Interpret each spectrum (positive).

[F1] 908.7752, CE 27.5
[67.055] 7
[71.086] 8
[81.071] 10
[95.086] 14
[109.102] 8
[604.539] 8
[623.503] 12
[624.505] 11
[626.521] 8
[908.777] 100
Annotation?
Best ion formula, uncertain: C57H104NaO6+. RT = 22.2 min

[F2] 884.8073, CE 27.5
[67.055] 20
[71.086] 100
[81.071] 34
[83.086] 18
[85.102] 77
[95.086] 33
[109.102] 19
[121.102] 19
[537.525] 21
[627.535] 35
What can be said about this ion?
Best ion formula, uncertain: C57H106NO5+. RT = 22.0 min.
Annotated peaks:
67.055 = C5H7+
71.086 = C5H11+
81.071 = C6H9+
83.086 = C6H11+
85.102 = C6H13+
95.086 = C7H11+
109.102 = C8H13+
537.525 = C35H69O3+

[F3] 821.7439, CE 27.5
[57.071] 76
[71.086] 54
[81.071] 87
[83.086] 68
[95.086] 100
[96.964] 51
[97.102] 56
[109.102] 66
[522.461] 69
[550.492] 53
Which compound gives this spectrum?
Best ion formula, uncertain: C51H98NO6+. RT = 21.9 min

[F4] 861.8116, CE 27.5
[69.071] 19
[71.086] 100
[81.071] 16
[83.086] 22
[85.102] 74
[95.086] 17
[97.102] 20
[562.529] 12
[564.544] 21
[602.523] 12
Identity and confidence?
Best ion formula, uncertain: C55H106NO5+. RT = 22.2 min

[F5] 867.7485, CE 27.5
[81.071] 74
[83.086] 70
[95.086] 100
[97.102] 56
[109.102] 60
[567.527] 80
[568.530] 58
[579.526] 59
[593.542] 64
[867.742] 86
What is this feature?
Small ions: 109.102 C8H13+, 97.102 C7H13+, 95.086 C7H11+, 83.086 C6H11+, 81.071 C6H9+. No formula scored well. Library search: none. The spectrum may be mixed. RT = 22.1 min

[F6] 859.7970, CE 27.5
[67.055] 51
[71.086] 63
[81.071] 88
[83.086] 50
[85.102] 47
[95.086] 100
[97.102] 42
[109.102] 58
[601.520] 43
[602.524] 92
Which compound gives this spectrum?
Best ion formula, uncertain: C55H104NO5+. RT = 22.1 min

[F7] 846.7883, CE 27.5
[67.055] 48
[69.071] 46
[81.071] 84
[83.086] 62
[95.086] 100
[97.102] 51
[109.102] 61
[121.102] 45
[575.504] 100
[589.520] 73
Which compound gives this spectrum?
Small ions: 109.102 C8H13+, 97.102 C7H13+, 95.086 C7H11+, 83.086 C6H11+, 81.071 C6H9+, 69.071 C5H9+, 67.055 C5H7+. No formula scored well. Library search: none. The spectrum may be mixed. RT = 22.2 min

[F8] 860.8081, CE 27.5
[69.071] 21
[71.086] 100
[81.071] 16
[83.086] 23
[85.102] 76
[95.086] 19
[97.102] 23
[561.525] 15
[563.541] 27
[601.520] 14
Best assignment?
Likely formula C55H102O5 ([M+NH4]+, ion C55H106NO5+). Likely class: Glycerolipids. Confidence 0.81. RT = 22.2 min.
Annotated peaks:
69.071 = C5H9+
71.086 = C5H11+
81.071 = C6H9+
83.086 = C6H11+
85.102 = C6H13+
95.086 = C7H11+
97.102 = C7H13+
561.525 = C37H69O3+
563.541 = C37H71O3+

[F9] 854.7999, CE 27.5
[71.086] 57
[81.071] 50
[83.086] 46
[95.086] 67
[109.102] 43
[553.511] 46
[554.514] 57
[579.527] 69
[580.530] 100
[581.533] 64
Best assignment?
Small ions: 109.102 C8H13+, 95.086 C7H11+, 83.086 C6H11+, 81.071 C6H9+, 71.086 C5H11+. No formula scored well. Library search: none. RT = 22.1 min

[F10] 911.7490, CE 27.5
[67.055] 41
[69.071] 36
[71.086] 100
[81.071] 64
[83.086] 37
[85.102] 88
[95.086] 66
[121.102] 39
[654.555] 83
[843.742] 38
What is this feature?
Best ion formula, uncertain: C56H104KO6+. The spectrum may be mixed. RT = 22.2 min.
Annotated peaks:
67.055 = C5H7+
69.071 = C5H9+
71.086 = C5H11+
81.071 = C6H9+
83.086 = C6H11+
85.102 = C6H13+
95.086 = C7H11+

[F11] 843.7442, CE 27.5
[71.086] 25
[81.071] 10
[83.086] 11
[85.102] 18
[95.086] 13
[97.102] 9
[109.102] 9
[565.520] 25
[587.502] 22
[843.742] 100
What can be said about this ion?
Best ion formula, uncertain: C52H100NaO6+. RT = 22.2 min.
Annotated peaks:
71.086 = C5H11+
81.071 = C6H9+
83.086 = C6H11+
85.102 = C6H13+
95.086 = C7H11+
97.102 = C7H13+
109.102 = C8H13+
587.502 = C36H68NaO4+
843.742 = C52H100NaO6+ precursor

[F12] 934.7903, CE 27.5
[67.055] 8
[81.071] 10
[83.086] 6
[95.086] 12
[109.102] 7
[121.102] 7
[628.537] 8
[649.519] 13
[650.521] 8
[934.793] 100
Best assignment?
Best ion formula, uncertain: C59H106NaO6+. RT = 22.0 min

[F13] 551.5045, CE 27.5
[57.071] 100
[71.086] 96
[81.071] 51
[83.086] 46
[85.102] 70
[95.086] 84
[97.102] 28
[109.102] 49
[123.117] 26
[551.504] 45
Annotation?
Best ion formula, uncertain: C35H67O4+. RT = 22.0 min.
Annotated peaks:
57.071 = C4H9+
71.086 = C5H11+
81.071 = C6H9+
83.086 = C6H11+
85.102 = C6H13+
95.086 = C7H11+
97.102 = C7H13+
109.102 = C8H13+
551.504 = C35H67O4+ precursor

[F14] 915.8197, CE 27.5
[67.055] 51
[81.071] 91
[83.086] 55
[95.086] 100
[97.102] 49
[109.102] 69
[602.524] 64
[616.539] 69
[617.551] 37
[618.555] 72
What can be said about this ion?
Best ion formula, uncertain: C58H108NO6+. RT = 22.1 min

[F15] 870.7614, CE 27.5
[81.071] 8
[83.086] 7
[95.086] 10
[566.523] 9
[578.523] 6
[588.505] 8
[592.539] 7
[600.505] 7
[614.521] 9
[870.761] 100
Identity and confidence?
Best ion formula, uncertain: C54H102NaO6+. RT = 22.0 min

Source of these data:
Organism: Homo sapiens
Mass spectrometer: Thermo Q Exactive Orbitrap
Preparation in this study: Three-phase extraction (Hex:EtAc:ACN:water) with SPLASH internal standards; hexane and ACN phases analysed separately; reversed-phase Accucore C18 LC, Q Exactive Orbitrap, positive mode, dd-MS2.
Material: adipose tissue
Clinical group: healthy
Extract: hexane phase (neutral lipids)
Sample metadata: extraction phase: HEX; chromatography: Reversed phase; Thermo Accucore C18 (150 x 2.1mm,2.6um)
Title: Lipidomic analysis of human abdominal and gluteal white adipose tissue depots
